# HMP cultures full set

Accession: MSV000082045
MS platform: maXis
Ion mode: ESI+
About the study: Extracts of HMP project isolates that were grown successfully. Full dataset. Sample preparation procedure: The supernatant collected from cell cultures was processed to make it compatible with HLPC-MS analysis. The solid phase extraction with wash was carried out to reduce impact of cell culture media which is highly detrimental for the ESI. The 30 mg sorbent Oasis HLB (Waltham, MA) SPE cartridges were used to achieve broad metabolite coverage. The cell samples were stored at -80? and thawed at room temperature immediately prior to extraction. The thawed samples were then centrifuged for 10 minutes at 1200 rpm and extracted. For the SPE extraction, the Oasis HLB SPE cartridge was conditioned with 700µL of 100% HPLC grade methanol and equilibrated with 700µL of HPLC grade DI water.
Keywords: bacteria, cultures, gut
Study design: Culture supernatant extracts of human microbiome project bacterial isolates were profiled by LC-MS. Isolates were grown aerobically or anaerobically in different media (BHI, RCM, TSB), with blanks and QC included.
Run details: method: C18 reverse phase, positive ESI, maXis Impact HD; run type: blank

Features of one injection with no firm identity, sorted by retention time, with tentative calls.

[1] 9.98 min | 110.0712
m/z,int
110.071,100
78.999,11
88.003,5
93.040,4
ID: Ion formula C5H8N3+; adduct and structure open. A better scan would help confirm this.

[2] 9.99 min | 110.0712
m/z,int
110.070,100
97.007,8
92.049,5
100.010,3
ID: Likely formula C5H7N3 ([M+H]+, ion C5H8N3+).

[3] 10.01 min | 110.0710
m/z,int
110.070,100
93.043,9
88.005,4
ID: Likely formula C5H7N3 ([M+H]+, ion C5H8N3+). A better scan would help confirm this. Estimated probability 0.91.
Ranked candidates for C5H7N3 [M+H]+: 3,4-diaminopyridine, N=c1cc[nH]cc1N 0.32; Brunfelsamidine (Pyrrole-3-carboxamidine), NC(N)=C1C=CN=C1 0.09; 5H-1,3-diazepin-2-amine, NC1=NC=CCC=N1 0.03; something else 0.56
Peak assignments: 93.043 C5H5N2+ (loss of NH3); 110.070 precursor
